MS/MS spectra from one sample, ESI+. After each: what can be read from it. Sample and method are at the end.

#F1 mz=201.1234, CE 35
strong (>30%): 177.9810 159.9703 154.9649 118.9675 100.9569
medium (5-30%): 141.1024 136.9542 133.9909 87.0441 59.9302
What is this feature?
Tentative composition C9H17N2O3+. Some main peaks are unassigned, so the spectrum may be mixed. The spectrum may be mixed. RT = 663 s

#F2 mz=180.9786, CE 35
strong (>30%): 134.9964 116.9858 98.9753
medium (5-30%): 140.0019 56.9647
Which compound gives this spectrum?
Reads as calcium adduct ion (CaC4H3N3O3+). (p = 0.65) The spectrum may be mixed. RT = 682 s

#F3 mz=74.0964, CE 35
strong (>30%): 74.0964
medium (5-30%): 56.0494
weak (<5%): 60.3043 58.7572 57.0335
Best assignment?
The ion is C4H12N+. Possibly formed in the source. RT = 681 s

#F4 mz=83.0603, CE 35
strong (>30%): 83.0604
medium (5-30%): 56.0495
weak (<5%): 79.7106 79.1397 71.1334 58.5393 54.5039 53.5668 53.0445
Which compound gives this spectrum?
The ion is C4H7N2+. A better scan would help confirm this. RT = 663 s

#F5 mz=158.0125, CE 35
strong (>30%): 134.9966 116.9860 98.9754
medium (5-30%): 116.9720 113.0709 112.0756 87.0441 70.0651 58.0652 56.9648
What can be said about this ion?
Formula: undetermined. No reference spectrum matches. RT = 679 s

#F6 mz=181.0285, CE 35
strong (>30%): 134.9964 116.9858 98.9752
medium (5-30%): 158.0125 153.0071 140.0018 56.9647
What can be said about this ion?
Reads as inorganic or metal-containing ion. (p = 0.80). RT = 679 s

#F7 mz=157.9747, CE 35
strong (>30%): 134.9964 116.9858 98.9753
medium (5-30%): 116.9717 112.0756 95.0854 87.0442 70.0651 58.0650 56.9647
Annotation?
Reads as inorganic or metal-containing ion. A better scan would help confirm this. (p = 0.78) The spectrum may be mixed. RT = 671 s

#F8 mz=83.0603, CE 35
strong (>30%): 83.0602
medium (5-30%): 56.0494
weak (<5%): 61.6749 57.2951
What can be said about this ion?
Ion C4H7N2+, likely [M+H]+ of C4H6N2; structure open. A better scan would help confirm this. (p = 0.71). RT = 678 s.
Possible structures for C4H6N2 [M+H]+ (probability): Fomepizole, Cc1cn[nH]c1 (29%); 2-Methylimidazole, Cc1ncc[nH]1 (5%); 4-methylimidazole, Cc1cnc[nH]1 (4%); other (62%)
Assigned peaks: 83.0602 C4H7N2+ precursor; 56.0494 C3H6N+ (loss of HCN)

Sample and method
Organism: Homo sapiens
Instrument: Thermo Orbitrap Fusion Lumos Tribrid
Study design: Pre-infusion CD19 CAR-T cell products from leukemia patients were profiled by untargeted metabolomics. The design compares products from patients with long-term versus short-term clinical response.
Material: pre-infusion CD19 CAR-T cells
Clinical group: leukemia
Method: HILIC positive mode
Sample: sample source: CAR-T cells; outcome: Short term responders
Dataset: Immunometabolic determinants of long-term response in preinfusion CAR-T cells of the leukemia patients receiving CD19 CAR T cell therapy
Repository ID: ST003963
